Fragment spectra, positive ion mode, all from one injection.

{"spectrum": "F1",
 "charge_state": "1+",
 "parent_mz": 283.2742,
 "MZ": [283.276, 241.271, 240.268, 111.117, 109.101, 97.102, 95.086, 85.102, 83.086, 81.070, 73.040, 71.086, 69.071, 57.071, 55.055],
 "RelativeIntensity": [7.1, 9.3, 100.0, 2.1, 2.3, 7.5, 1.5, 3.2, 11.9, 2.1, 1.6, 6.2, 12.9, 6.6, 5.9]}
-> C17H35N2O+; most likely C17H34N2O as [M+H]+. No structure assigned. tR 322 s.

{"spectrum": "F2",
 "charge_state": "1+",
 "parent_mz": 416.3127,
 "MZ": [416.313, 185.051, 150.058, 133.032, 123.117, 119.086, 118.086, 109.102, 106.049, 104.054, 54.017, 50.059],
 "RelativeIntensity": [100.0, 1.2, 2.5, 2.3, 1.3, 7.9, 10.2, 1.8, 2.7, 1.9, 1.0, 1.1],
 "ion": ["C24H43NNaO3+ (precursor)", "", "", "", "C9H15+", "C9H11+", "C5H12NO2+", "C8H13+", "", "", "", ""]}
-> Tentatively the lipid FA 18:2 amide of leucine (C24H43NO3, [M+Na]+). This ion alone may not settle the call. tR 311 s.

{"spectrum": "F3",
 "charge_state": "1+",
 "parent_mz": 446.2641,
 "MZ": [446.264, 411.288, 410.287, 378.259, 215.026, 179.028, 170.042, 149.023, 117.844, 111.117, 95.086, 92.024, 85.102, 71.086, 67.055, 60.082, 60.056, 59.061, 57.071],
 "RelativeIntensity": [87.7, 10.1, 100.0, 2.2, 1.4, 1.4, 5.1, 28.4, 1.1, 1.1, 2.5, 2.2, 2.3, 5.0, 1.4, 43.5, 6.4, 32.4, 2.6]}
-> By mass alone: 149.023 C8H5O3+, 71.086 C5H11+. Commonly read as 149.023 (phthalate), though other structures fit. tR 322 s.

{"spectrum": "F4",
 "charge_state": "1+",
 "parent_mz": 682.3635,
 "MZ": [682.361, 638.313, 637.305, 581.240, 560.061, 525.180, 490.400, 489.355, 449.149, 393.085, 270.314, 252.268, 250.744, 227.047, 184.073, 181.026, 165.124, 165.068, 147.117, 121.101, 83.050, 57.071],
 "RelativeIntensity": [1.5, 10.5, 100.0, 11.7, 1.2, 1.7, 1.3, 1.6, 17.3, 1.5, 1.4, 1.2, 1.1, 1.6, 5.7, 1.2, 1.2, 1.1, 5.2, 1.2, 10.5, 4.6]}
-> By mass alone: 147.117 C11H15+, 83.050 C5H7O+. tR 319 s.

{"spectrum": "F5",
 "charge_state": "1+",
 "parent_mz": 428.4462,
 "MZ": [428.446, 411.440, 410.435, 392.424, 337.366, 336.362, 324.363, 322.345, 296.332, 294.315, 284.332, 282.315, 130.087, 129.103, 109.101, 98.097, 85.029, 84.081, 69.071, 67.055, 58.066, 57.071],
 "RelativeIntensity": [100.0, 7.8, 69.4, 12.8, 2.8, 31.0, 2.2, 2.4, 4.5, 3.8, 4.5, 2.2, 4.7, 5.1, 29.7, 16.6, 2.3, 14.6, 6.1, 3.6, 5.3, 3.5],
 "ion": ["C27H58NO2+ (precursor)", "", "C27H56NO+ loss of H2O", "", "", "", "", "", "C20H42N+ loss of C7H16O2", "", "C19H42N+ loss of C8H16O2", "", "", "", "C8H13+", "C6H12N+", "", "C5H10N+", "C5H9+", "C5H7+", "C3H8N+", "C4H9+"]}
-> C27H58NO2+; most likely C27H57NO2 as [M+H]+. No structure assigned. tR 317 s.

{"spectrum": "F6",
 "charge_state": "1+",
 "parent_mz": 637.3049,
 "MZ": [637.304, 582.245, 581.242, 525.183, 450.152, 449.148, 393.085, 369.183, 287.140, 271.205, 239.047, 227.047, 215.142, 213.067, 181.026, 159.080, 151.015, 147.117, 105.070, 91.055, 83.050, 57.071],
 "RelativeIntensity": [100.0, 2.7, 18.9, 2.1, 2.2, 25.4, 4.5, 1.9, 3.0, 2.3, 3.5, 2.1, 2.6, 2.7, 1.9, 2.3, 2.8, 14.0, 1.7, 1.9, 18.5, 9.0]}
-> C33H51O8P2+; most likely C33H50O8P2 as [M+H]+. No structure assigned. tR 320 s.

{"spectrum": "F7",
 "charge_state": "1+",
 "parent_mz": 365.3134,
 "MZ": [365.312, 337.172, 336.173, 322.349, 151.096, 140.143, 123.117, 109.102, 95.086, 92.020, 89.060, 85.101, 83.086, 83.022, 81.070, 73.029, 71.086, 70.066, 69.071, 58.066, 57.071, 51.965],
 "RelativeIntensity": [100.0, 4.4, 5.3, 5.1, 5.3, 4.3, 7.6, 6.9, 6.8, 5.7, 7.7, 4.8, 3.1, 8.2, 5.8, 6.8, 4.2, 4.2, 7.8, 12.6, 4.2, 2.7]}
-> By mass alone: 140.143 C9H18N+, 123.117 C9H15+, 109.102 C8H13+, 95.086 C7H11+, 89.060 C4H9O2+, 85.101 C6H13+, 83.086 C6H11+, 81.070 C6H9+, 73.029 C3H5O2+, 71.086 C5H11+, 70.066 C4H8N+, 69.071 C5H9+. Commonly read as 89.060 (polyethylene glycol unit), 70.066 (proline immonium), though other structures fit. tR 317 s.

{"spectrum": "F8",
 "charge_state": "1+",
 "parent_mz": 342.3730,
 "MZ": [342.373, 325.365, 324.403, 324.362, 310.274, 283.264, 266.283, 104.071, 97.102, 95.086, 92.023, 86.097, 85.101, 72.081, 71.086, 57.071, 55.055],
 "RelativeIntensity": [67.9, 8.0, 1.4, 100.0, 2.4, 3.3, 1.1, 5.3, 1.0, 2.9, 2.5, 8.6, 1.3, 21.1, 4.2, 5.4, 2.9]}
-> C22H48NO+; most likely C22H47NO as [M+H]+. No structure assigned. tR 317 s.

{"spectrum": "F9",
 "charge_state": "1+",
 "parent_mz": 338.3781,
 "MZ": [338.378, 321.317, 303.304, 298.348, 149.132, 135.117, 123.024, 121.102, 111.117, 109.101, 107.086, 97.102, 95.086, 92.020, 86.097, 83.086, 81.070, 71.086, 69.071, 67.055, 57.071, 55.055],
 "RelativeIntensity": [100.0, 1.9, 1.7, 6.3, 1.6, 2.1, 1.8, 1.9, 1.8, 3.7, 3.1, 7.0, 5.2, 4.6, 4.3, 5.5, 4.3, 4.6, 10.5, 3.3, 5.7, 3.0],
 "ion": ["C23H48N+ (precursor)", "", "", "C20H44N+ loss of C3H4", "", "", "", "", "C8H15+", "C8H13+", "", "C7H13+", "C7H11+", "", "C5H12N+", "C6H11+", "C6H9+", "C5H11+", "C5H9+", "C5H7+", "C4H9+", "C4H7+"]}
-> C23H48N+; most likely C23H47N as [M+H]+. No structure assigned. tR 320 s.
Ranked candidates for C23H47N [M+H]+: tricos-14-en-1-amine, CCCCCCCCC=CCCCCCCCCCCCCCN (30%) | 2-heptadecyl-6-methylpiperidine, CCCCCCCCCCCCCCCCCC1CCCC(C)N1 (4%) | other (66%)

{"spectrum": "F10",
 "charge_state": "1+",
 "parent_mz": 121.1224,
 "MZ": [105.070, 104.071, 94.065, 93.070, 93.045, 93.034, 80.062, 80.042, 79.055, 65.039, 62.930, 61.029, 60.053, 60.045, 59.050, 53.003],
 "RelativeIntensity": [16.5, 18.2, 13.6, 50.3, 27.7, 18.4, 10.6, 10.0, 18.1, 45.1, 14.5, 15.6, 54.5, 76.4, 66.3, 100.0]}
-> Not annotated. tR 315 s.

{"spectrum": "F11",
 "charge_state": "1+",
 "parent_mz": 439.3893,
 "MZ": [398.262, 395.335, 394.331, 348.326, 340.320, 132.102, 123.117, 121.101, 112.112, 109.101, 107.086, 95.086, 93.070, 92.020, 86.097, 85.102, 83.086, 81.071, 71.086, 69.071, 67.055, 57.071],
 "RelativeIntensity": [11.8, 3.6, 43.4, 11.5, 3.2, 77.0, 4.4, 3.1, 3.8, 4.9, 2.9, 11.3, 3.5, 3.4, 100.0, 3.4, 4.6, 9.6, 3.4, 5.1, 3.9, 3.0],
 "ion": ["", "", "C24H44NO3+ loss of C2H7N", "C23H42NO+ loss of C3H9NO2", "", "C6H14NO2+", "C9H15+", "", "", "C8H13+", "", "C7H11+", "", "", "C5H12N+", "", "C6H11+", "C6H9+", "", "C5H9+", "", ""]}
-> Likely the lipid FA 20:2 amide of leucine (C26H47NO3, [M+NH4]+). tR 313 s.

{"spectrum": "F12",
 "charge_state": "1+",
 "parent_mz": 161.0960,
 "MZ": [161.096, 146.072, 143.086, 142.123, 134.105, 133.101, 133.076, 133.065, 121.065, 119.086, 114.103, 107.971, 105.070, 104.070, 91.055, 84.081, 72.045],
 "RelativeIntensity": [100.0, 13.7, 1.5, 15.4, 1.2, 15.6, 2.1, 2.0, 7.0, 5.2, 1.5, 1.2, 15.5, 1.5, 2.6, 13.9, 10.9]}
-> Mass differences fit CO to 133.101, C2H4 to 133.065, C2H2O to 119.086. By mass alone: 143.086 C11H11+, 121.065 C8H9O+, 119.086 C9H11+, 105.070 C8H9+, 91.055 C7H7+, 84.081 C5H10N+. Commonly read as 91.055 (benzyl or tropylium), 84.081 (lysine or pipecolate immonium), though other structures fit. tR 314 s.

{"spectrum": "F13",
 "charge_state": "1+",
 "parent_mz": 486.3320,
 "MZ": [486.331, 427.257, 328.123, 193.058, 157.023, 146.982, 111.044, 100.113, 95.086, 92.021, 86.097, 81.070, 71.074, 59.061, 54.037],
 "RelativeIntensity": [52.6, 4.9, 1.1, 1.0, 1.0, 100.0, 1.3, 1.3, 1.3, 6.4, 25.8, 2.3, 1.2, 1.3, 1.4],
 "ion": ["C24H50NNaO5P+ (precursor)", "", "", "", "", "C2H5NaO4P+", "", "", "", "", "C5H12N+", "", "", "", ""]}
-> C24H50NNaO5P+; most likely C24H50NO5P as [M+Na]+. No structure assigned. tR 316 s.

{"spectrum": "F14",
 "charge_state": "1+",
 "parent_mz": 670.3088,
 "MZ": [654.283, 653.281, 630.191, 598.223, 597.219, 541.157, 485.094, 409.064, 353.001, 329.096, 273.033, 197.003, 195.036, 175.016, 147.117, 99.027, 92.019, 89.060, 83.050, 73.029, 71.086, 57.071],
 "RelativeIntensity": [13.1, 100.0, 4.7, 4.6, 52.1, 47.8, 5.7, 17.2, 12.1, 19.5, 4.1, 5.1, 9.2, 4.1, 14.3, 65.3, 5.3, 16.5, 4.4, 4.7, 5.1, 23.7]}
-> By mass alone: 147.117 C11H15+, 89.060 C4H9O2+, 71.086 C5H11+. Commonly read as 89.060 (polyethylene glycol unit), though other structures fit. tR 316 s.

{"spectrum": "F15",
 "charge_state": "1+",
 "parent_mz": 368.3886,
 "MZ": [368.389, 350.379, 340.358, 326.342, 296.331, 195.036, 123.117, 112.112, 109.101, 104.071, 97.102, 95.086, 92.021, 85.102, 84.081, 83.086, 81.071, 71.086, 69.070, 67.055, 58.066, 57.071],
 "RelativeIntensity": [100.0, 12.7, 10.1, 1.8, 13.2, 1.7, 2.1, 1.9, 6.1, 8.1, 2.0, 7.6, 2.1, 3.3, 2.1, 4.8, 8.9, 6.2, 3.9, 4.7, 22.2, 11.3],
 "ion": ["C24H50NO+ (precursor)", "C24H48N+ loss of H2O", "C22H46NO+ loss of C2H4", "C21H44NO+ loss of C3H6", "C20H42N+ loss of C4H8O", "", "C9H15+", "C7H14N+", "C8H13+", "", "C7H13+", "C7H11+", "", "C6H13+", "C5H10N+", "C6H11+", "C6H9+", "C5H11+", "C5H9+", "C5H7+", "C3H8N+", "C4H9+"]}
-> C24H50NO+; most likely C24H49NO as [M+H]+. No structure assigned. tR 321 s.

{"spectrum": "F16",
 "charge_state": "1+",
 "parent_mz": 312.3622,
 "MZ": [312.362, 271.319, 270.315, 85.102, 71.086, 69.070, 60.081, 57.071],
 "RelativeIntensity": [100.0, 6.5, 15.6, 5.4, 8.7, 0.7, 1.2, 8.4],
 "ion": ["C21H46N+ (precursor)", "", "", "C6H13+", "C5H11+", "C5H9+", "C3H10N+", "C4H9+"]}
-> Composition C21H46N+; not identified further. Likely class: Organonitrogen compounds. tR 318 s.

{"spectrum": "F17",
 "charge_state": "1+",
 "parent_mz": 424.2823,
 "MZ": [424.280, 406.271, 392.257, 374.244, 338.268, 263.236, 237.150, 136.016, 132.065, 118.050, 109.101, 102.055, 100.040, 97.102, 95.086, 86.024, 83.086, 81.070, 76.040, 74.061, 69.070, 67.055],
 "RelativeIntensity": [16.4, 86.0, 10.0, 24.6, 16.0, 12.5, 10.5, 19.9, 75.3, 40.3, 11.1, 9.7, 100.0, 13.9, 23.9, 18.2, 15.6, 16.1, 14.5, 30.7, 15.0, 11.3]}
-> By mass alone: 132.065 C5H10NO3+, 118.050 C4H8NO3+, 109.101 C8H13+, 102.055 C4H8NO2+, 100.040 C4H6NO2+, 97.102 C7H13+, 95.086 C7H11+, 86.024 C3H4NO2+, 83.086 C6H11+, 81.070 C6H9+, 76.040 C2H6NO2+, 74.061 C3H8NO+, 69.070 C5H9+, 67.055 C5H7+. tR 321 s.

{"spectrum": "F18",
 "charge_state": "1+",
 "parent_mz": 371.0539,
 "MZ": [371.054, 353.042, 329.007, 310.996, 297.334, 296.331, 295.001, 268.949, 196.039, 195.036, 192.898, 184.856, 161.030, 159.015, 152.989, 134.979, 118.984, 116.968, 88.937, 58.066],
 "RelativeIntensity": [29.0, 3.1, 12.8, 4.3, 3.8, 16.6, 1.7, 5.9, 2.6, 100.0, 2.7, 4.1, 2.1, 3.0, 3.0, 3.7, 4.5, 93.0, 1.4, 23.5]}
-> Reads as metal adduct ion. tR 315 s.

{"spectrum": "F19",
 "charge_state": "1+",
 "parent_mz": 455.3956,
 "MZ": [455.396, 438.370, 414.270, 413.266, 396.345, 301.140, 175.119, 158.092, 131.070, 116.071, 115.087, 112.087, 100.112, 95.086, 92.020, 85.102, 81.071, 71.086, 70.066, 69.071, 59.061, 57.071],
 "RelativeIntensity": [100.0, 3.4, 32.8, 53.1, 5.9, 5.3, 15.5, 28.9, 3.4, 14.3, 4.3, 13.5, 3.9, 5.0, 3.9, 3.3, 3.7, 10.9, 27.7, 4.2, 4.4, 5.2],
 "ion": ["C25H51N4O3+ (precursor)", "C25H48N3O3+ loss of NH3", "", "", "", "", "C6H15N4O2+", "C6H12N3O2+", "C6H11O3+", "C5H10NO2+", "C5H11N2O+", "C5H10N3+", "C6H14N+", "C7H11+", "", "C6H13+", "C6H9+", "C5H11+", "C4H8N+", "C5H9+", "C2H7N2+", "C4H9+"]}
-> Composition C25H51N4O3+; not identified further. Likely class: Carboxylic acids and derivatives. tR 320 s.

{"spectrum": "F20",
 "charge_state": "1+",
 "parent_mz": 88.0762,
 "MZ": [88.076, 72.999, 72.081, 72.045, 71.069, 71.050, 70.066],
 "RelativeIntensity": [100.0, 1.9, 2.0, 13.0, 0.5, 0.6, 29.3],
 "ion": ["C4H10NO+ (precursor)", "", "", "C3H6NO+ loss of CH4", "", "", "C4H8N+ loss of H2O"]}
-> C4H10NO+; most likely C4H9NO as [M+H]+. No structure assigned. tR 321 s.

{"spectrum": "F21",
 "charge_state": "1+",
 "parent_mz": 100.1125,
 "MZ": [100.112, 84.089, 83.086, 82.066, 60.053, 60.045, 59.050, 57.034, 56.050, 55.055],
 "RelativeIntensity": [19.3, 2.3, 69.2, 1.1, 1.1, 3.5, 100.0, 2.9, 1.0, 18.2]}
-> Composition C6H14N+; not identified further. tR 316 s.

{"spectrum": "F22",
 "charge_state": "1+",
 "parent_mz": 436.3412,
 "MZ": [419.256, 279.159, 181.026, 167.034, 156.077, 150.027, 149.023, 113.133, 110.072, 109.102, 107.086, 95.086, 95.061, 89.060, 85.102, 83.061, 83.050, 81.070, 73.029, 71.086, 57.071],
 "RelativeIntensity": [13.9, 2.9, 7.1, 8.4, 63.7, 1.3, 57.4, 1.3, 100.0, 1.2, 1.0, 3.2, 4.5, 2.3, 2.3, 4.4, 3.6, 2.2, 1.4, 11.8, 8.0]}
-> Composition C26H46NO4+; not identified further. This scan alone may not settle the call. tR 316 s.

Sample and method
Species: Homo sapiens
Acquired on: Q-Exactive MS
Study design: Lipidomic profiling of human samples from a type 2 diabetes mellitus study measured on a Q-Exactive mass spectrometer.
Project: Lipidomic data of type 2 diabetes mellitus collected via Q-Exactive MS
